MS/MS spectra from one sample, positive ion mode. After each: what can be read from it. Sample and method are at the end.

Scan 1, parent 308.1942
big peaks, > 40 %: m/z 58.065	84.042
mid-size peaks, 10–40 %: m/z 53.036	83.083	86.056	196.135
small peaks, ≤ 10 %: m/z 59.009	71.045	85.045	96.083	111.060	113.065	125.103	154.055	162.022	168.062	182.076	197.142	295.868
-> Best ion formula, uncertain: C16H26N3O3+. A better scan would help confirm this. Some main peaks are unassigned, so the spectrum may be mixed. RT = 89 s

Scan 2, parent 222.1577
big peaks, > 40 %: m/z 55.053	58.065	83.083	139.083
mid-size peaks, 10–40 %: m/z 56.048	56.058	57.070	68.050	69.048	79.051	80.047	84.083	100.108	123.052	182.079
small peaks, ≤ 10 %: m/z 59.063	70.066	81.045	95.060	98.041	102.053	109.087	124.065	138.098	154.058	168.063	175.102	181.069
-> By mass alone: 95.060 C5H7N2+, 70.066 C4H8N+, 68.050 C4H6N+, 58.065 C3H8N+, 57.070 C4H9+, 55.053 C4H7+. RT = 90 s

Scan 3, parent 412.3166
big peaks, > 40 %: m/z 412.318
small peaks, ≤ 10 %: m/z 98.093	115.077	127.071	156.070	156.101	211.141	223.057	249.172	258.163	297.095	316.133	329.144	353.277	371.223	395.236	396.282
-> Best ion formula, uncertain: C27H42NO2+. A better scan would help confirm this. RT = 97 s

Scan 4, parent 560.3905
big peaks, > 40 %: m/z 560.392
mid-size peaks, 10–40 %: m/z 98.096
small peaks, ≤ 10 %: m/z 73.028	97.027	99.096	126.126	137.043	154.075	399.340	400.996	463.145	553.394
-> Best ion formula, uncertain: C33H54NO6+. RT = 90 s.
Structure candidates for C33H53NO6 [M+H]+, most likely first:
- gamma-Chaconine, CC1CCC2C(C)C3C(CC4C5CC=C6CC(OC7OC(CO)C(O)C(O)C7O)CCC6(C)C5CCC43C)N2C1 0.28
- none of these 0.72
Peak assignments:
- 560.392: C33H54NO6+ (precursor)
- 137.043: C4H9O5+
- 126.126: C8H16N+
- 98.096: C6H12N+
- 97.027: C5H5O2+
- 73.028: C3H5O2+

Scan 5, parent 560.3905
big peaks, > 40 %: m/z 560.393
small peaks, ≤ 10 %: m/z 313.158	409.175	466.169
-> Best ion formula, uncertain: C33H54NO6+. A better scan would help confirm this. RT = 90 s

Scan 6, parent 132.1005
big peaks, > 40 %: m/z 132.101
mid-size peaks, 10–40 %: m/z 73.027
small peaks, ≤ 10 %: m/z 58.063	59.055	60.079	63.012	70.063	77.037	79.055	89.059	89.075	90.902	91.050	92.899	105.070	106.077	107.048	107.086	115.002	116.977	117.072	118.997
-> Composition C6H14NO2+; not identified further. A better scan would help confirm this. RT = 85 s

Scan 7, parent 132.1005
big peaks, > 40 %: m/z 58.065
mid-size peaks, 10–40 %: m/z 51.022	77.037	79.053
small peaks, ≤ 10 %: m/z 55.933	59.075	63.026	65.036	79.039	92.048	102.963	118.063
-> Composition C6H14NO2+; not identified further. A better scan would help confirm this. RT = 85 s.
Peak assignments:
- 79.053: C6H7+ (loss of 2 H2O + NH3)
- 58.065: C3H8N+ (loss of C3H6O2)
- 51.022: C4H3+ (loss of C2H11NO2)

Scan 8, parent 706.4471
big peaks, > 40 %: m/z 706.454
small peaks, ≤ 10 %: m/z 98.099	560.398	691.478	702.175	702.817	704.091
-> Best ion formula, uncertain: C39H64NO10+. A better scan would help confirm this. RT = 87 s

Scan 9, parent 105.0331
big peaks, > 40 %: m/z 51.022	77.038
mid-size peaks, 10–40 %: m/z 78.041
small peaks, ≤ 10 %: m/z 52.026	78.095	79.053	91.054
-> Best ion formula, uncertain: C7H5O+. A better scan would help confirm this. RT = 93 s.
Structure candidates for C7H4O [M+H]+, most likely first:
- bicyclo[4.1.0]hepta-1,3,5-trien-7-one, O=c1c2ccccc12 0.11
- C#CC=CC#CC=O (in silico) 0.04
- none of these 0.85
Peak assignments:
- 77.038: C6H5+ (loss of CO)
- 51.022: C4H3+ (loss of C3H2O)

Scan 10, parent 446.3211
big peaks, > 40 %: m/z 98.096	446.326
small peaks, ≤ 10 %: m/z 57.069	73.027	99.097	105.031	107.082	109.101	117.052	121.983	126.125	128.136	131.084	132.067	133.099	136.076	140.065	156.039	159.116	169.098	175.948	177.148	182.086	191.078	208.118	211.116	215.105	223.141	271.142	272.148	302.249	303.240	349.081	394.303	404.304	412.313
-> By mass alone: 109.101 C8H13+, 98.096 C6H12N+, 73.027 C3H5O2+, 57.069 C4H9+. RT = 101 s

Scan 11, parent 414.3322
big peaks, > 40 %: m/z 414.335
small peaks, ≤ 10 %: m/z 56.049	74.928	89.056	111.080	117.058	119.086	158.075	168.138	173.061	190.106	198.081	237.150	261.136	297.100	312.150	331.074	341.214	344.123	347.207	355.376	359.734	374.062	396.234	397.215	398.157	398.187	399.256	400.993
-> Best ion formula, uncertain: C27H44NO2+. A better scan would help confirm this. RT = 94 s

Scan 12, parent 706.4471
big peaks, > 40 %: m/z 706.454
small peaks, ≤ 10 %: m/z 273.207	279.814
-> Best ion formula, uncertain: C39H64NO10+. A better scan would help confirm this. RT = 87 s

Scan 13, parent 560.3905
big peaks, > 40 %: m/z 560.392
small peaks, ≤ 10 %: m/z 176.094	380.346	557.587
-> Best ion formula, uncertain: C33H54NO6+. A better scan would help confirm this. RT = 90 s

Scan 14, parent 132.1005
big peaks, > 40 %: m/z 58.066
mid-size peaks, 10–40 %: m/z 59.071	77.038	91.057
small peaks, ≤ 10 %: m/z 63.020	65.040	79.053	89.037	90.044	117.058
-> Composition C6H14NO2+; not identified further. A better scan would help confirm this. RT = 83 s.
Peak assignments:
- 79.053: C6H7+ (loss of 2 H2O + NH3)
- 65.040: C5H5+ (loss of CH9NO2)
- 58.066: C3H8N+ (loss of C3H6O2)

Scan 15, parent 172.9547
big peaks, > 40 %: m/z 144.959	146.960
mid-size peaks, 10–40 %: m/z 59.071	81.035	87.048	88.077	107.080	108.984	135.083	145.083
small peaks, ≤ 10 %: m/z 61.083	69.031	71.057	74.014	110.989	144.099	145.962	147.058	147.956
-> Likely inorganic or metal-containing ion. RT = 87 s

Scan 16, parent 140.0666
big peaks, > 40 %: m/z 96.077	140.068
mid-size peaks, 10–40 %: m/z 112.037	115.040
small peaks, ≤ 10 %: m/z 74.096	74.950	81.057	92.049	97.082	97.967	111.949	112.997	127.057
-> Best ion formula, uncertain: C5H11NNaO2+. A better scan would help confirm this. RT = 85 s.
Peak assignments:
- 140.068: C5H11NNaO2+ (precursor)
- 112.037: C3H7NNaO2+ (loss of C2H4)
- 96.077: C4H11NNa+ (loss of CO2)

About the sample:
Source: Antarctic bacteria
Instrument: Agilent QTOF
Study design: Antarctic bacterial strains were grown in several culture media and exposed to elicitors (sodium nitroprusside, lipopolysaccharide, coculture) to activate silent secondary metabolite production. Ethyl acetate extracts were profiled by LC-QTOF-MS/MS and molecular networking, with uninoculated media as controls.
Sample: medium: SCA; treatment: sodium nitroprusside (SNP)
Dataset: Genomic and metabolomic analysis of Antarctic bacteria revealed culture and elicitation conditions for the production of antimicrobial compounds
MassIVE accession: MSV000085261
